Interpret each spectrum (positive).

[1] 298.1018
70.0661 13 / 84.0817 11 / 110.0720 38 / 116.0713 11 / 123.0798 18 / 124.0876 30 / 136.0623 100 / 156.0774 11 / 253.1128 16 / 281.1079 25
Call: By mass alone: 156.0774 C6H10N3O2+, 124.0876 C6H10N3+, 116.0713 C5H10NO2+, 110.0720 C5H8N3+, 84.0817 C5H10N+, 70.0661 C4H8N+. Possible markers: 110.0720 (histidine immonium). Elutes at 486 s.

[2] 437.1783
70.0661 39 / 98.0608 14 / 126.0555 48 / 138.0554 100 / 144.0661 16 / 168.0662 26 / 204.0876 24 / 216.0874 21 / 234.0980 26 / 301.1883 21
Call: [M+H]+ of C17H28N2O11; a weak lead is (NAG)(anMUR)-None, CC(=O)NC1C(OC2C3COC(O3)C(N)C2OC(C)C(=O)O)OC(CO)C(O)C1O or something close to it. Likely class: Organooxygen compounds. (p = 0.59). Elutes at 489 s.
Chance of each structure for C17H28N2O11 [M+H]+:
  (NAG)(anMUR)-None, CC(=O)NC1C(OC2C3COC(O3)C(N)C2OC(C)C(=O)O)OC(CO)C(O)C1O (13%)
  something else (87%)
Peak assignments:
  m/z 70.0661 C4H8N+
  m/z 98.0608 C5H8NO+
  m/z 126.0555 C6H8NO2+
  m/z 138.0554 C7H8NO2+
  m/z 144.0661 C6H10NO3+
  m/z 168.0662 C8H10NO3+
  m/z 204.0876 C8H14NO5+
  m/z 216.0874 C9H14NO5+
  m/z 234.0980 C9H16NO6+

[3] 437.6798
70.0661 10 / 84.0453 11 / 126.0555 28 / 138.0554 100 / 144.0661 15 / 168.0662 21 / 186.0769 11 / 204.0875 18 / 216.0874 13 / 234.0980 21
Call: By mass alone: 144.0661 C6H10NO3+, 126.0555 C6H8NO2+, 84.0453 C4H6NO+, 70.0661 C4H8N+. Elutes at 490 s.

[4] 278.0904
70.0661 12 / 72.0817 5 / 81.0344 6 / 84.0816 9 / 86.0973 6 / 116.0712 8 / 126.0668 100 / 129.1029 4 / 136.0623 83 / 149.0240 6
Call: By mass alone: 126.0668 C5H8N3O+, 116.0712 C5H10NO2+, 86.0973 C5H12N+, 84.0816 C5H10N+, 81.0344 C5H5O+, 72.0817 C4H10N+, 70.0661 C4H8N+. Elutes at 491 s.

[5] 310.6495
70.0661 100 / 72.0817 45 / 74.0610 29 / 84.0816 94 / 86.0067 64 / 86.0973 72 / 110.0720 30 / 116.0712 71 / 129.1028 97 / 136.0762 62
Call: By mass alone: 110.0720 C5H8N3+, 86.0973 C5H12N+, 84.0816 C5H10N+, 74.0610 C3H8NO+, 72.0817 C4H10N+, 70.0661 C4H8N+. Possible markers: 110.0720 (histidine immonium), 86.0973 (leucine or isoleucine immonium), 84.0816 (lysine or pipecolate immonium). Elutes at 491 s.

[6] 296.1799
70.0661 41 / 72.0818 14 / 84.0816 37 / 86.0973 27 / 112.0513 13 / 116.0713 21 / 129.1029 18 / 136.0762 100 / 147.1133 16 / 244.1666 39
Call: By mass alone: 129.1029 C6H13N2O+, 112.0513 C4H6N3O+, 86.0973 C5H12N+, 84.0816 C5H10N+, 72.0818 C4H10N+, 70.0661 C4H8N+. Possible markers: 86.0973 (leucine or isoleucine immonium), 84.0816 (lysine or pipecolate immonium), 70.0661 (proline immonium). Elutes at 491 s.

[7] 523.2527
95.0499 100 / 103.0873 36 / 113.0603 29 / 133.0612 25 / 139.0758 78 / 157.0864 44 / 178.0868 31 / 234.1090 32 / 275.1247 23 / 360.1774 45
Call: By mass alone: 113.0603 C6H9O2+, 103.0873 C4H11N2O+, 95.0499 C6H7O+. Elutes at 492 s.

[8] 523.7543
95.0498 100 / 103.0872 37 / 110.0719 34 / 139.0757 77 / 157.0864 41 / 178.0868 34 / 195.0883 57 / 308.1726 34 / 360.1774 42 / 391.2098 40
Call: By mass alone: 110.0719 C5H8N3+, 103.0872 C4H11N2O+, 95.0498 C6H7O+. Possible markers: 110.0719 (histidine immonium). Elutes at 492 s.

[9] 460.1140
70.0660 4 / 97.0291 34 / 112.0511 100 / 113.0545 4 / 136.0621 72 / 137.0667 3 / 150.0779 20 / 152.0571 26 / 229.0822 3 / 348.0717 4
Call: By mass alone: 112.0511 C4H6N3O+, 97.0291 C5H5O2+. Elutes at 494 s.

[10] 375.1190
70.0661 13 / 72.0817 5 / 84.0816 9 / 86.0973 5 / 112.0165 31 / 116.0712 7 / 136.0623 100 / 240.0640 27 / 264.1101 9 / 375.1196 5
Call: By mass alone: 116.0712 C5H10NO2+, 84.0816 C5H10N+, 72.0817 C4H10N+, 70.0661 C4H8N+. Elutes at 497 s.

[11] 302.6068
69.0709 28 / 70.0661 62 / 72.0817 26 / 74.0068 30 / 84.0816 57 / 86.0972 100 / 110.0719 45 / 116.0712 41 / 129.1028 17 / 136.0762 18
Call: By mass alone: 86.0972 C5H12N+, 84.0816 C5H10N+, 72.0817 C4H10N+, 70.0661 C4H8N+, 69.0709 C5H9+. Possible markers: 86.0972 (leucine or isoleucine immonium), 84.0816 (lysine or pipecolate immonium), 70.0661 (proline immonium). Elutes at 498 s.

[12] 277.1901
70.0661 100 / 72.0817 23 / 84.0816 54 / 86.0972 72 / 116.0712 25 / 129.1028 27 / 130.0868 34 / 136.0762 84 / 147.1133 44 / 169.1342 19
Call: By mass alone: 147.1133 C6H15N2O2+, 130.0868 C6H12NO2+, 116.0712 C5H10NO2+, 86.0972 C5H12N+, 84.0816 C5H10N+, 72.0817 C4H10N+, 70.0661 C4H8N+. Possible markers: 86.0972 (leucine or isoleucine immonium), 84.0816 (lysine or pipecolate immonium), 70.0661 (proline immonium). Elutes at 499 s.

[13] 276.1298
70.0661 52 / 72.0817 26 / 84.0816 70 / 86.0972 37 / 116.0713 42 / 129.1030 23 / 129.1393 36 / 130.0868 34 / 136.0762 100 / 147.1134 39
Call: By mass alone: 147.1134 C6H15N2O2+, 72.0817 C4H10N+, 70.0661 C4H8N+. Possible markers: 70.0661 (proline immonium). Elutes at 500 s.

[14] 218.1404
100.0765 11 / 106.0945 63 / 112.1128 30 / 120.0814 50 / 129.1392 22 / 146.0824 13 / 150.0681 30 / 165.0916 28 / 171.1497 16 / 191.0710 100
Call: By mass alone: 146.0824 C6H12NO3+, 112.1128 C7H14N+, 100.0765 C5H10NO+. Elutes at 502 s.

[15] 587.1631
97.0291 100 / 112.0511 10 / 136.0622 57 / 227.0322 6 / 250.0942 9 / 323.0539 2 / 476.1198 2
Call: Tentative composition C20H28N8O11P+. (p = 0.61). Elutes at 503 s.
Peak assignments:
  m/z 97.0291 C5H5O2+
  m/z 112.0511 C4H6N3O+

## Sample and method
Organism: Mus musculus
Mass spectrometer: Q-Exactive
Study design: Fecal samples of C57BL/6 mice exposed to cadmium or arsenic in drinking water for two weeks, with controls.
Material: feces
Time: 2 weeks exposure
Method: nanoLC Q-Exactive positive DDA
Strain: C57BL/6
Medium: drinking water
Title: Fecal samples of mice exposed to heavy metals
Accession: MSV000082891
